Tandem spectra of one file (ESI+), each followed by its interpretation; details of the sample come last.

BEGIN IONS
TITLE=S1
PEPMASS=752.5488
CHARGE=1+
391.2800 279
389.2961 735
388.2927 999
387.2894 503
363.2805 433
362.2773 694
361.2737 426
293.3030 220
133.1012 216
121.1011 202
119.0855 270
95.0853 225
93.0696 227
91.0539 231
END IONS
Tentative composition C43H77NO7P+. The selected precursor is its M+2 isotope peak. Confidence 0.68. Elutes at 56.6 min.

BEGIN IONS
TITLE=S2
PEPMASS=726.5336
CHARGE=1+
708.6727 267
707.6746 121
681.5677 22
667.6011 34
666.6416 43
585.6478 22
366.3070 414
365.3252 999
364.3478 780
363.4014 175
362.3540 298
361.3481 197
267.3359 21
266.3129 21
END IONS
Tentative composition C41H75NO7P+. The selected precursor is its M+2 isotope peak. Elutes at 56.3 min.

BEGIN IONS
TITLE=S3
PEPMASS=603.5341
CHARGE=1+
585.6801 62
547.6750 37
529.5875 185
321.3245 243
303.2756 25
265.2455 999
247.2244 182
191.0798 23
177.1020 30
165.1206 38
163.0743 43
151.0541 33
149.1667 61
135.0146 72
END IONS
The ion is C39H71O4+. A better scan would help confirm this. Some main peaks are unassigned, so the spectrum may be mixed. Elutes at 57.4 min.

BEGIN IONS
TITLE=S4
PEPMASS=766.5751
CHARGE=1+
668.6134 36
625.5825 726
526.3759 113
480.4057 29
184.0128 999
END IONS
Tentative composition C44H81NO7P+. A better scan would help confirm this. Confidence 0.73. Elutes at 56.9 min.
Peak formulas, by exact mass: 526.3759 C30H55O5P+•

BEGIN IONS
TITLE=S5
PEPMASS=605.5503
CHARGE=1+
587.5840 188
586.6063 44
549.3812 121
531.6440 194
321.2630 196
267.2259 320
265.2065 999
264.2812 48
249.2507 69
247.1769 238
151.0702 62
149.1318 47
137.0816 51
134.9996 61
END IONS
Tentative composition C39H73O4+. Elutes at 54.1 min.

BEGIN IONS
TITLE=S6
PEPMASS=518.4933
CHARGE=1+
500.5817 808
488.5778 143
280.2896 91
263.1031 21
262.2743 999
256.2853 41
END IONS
The ion is C34H64NO2+. A better scan would help confirm this. Some main peaks are unassigned, so the spectrum may be mixed. Elutes at 53.6 min.

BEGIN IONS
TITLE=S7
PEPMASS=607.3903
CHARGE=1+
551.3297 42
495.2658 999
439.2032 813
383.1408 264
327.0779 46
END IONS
Likely formula C38H55O4P ([M+H]+, ion C38H56O4P+). Likely class: Organic phosphoric acids and derivatives. Confidence 0.88. Elutes at 55.8 min.
Ranked candidates for C38H55O4P [M+H]+: CC(C)(C)c1ccc(OP(=O)(Oc2ccc(C(C)(C)C)cc2C(C)(C)C)Oc2ccc(C(C)(C)C)cc2C(C)(C)C)cc1 (in silico) (0.16); (2-tert-butylphenyl) bis(2,4-ditert-butylphenyl) phosphate, CC(C)(C)c1ccc(OP(=O)(Oc2ccccc2C(C)(C)C)Oc2ccc(C(C)(C)C)cc2C(C)(C)C)c(C(C)(C)C)c1 (0.04); not listed (0.80)
Peak formulas, by exact mass: 327.0779 C18H16O4P+; 383.1408 C22H24O4P+; 439.2032 C26H32O4P+; 495.2658 C30H40O4P+; 551.3297 C34H48O4P+ (C4H8 lost)

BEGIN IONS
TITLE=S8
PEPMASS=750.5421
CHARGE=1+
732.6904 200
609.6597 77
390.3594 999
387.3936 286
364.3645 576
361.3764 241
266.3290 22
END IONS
The ion is C43H77NO7P+. A better scan would help confirm this. Some main peaks are unassigned, so the spectrum may be mixed. Elutes at 56.7 min.

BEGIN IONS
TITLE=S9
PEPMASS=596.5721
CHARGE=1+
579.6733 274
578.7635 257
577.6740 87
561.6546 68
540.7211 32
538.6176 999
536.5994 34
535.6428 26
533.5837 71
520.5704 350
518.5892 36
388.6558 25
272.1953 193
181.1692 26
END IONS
Reads as inorganic or metal-containing ion. Confidence 0.65. Elutes at 56.4 min.

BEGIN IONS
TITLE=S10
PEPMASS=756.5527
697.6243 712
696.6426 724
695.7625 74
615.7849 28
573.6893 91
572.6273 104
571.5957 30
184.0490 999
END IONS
Tentative composition C42H79NO8P+. Some main peaks are unassigned, so the spectrum may be mixed. Elutes at 55.0 min.

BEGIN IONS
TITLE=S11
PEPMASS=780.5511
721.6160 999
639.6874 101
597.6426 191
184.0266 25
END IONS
Tentative composition C42H80NNaO8P+. Some main peaks are unassigned, so the spectrum may be mixed. Elutes at 55.9 min.

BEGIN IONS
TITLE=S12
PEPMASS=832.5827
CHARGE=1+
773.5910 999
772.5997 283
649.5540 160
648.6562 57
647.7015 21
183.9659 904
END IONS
Tentative composition C48H83NO8P+. A better scan would help confirm this. Elutes at 55.4 min.

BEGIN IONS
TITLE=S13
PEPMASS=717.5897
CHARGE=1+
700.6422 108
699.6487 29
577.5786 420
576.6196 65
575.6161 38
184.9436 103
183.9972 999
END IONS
The ion is C40H82N2O6P+. A better scan would help confirm this. Some main peaks are unassigned, so the spectrum may be mixed. Elutes at 54.6 min.

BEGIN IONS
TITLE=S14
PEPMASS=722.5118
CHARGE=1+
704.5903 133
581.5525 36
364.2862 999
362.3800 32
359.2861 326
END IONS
The ion is C41H73NO7P+. A better scan would help confirm this. Elutes at 54.3 min.

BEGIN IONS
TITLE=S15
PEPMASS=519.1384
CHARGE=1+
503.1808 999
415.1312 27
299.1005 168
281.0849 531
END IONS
Reads as siloxane background ion. A better scan would help confirm this. Confidence 0.93. Elutes at 56.0 min.

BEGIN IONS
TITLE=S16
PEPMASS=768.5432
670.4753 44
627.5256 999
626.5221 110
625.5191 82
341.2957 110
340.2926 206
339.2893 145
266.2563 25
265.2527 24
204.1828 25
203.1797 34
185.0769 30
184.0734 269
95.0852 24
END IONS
Tentative composition C43H77NO8P+. The selected precursor is its M+2 isotope peak. Confidence 0.78. Elutes at 55.0 min.

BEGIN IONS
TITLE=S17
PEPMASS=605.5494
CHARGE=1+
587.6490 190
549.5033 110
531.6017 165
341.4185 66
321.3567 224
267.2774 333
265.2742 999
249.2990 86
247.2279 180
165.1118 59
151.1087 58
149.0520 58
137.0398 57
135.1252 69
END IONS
The ion is C39H73O4+. A better scan would help confirm this. Elutes at 55.2 min.

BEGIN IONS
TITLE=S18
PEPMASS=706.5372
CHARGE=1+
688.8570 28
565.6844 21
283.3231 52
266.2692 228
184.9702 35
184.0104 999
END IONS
Tentative composition C38H77NO8P+. A better scan would help confirm this. Elutes at 56.6 min.

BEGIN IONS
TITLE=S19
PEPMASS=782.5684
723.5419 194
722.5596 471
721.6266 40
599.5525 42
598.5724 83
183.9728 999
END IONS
Tentative composition C44H81NO8P+. A better scan would help confirm this. Some main peaks are unassigned, so the spectrum may be mixed. Elutes at 55.8 min.

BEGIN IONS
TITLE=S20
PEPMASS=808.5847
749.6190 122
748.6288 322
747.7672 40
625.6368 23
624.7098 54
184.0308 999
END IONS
Likely formula C46H82NO8P ([M+H]+, ion C46H83NO8P+). A better scan would help confirm this. Confidence 0.74. Elutes at 57.0 min.

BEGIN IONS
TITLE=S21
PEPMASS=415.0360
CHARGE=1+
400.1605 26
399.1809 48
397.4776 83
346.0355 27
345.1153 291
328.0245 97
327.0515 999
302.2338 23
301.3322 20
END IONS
Reads as inorganic or metal-containing ion. A better scan would help confirm this. Confidence 0.78. Elutes at 55.9 min.

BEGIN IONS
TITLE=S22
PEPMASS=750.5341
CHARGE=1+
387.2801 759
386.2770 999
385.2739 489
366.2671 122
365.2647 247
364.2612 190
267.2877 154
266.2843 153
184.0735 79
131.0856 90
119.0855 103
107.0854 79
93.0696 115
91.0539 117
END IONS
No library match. Formula: undetermined. Low-mass fragments fit 131.0856 C10H11+, 119.0855 C9H11+, 107.0854 C8H11+, 93.0696 C7H9+, 91.0539 C7H7+. Elutes at 55.6 min.

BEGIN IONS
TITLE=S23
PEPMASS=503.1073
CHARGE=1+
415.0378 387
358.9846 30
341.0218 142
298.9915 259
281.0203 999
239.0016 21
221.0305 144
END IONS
Reads as siloxane background ion. A better scan would help confirm this. Confidence 0.93. Elutes at 55.9 min.

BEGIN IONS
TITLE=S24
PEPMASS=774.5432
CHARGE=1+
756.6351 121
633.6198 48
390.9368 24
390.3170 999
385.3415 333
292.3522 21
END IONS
The ion is C45H77NO7P+. A better scan would help confirm this. Elutes at 56.0 min.

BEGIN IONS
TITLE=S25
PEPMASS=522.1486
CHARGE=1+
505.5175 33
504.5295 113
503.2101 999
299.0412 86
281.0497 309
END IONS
Reads as siloxane background ion. A better scan would help confirm this. Confidence 0.93. Elutes at 54.6 min.

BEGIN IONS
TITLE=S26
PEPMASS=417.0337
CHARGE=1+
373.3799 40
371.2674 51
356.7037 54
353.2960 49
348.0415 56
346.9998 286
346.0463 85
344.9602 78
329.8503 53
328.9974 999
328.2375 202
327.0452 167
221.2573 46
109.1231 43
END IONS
Reads as inorganic or metal-containing ion. A better scan would help confirm this. Confidence 0.78. Elutes at 56.0 min.

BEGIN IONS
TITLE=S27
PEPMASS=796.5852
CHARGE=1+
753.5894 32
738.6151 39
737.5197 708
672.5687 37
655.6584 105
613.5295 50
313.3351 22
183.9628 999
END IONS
Tentative composition C45H83NO8P+. A better scan would help confirm this. Elutes at 55.3 min.

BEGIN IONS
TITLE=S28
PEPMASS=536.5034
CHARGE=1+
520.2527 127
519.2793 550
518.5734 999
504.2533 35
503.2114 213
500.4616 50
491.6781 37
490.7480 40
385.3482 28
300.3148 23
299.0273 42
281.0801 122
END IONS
Reads as siloxane background ion. A better scan would help confirm this. Confidence 0.93. Elutes at 53.8 min.

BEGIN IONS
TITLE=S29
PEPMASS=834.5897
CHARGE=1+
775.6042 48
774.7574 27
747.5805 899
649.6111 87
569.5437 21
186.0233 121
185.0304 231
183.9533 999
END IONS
Tentative composition C48H83NO8P+. The selected precursor is its M+2 isotope peak. Elutes at 54.4 min.

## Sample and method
Sample origin: Homo sapiens
Mass spectrometer: LTQ Orbitrap Velos
Run details: method: lipidomics LC-MS/MS, positive mode, HSS T3, LTQ Orbitrap Velos; time: 0 h; treatment: icMERS-CoV infection; material: primary lung fibroblasts
Data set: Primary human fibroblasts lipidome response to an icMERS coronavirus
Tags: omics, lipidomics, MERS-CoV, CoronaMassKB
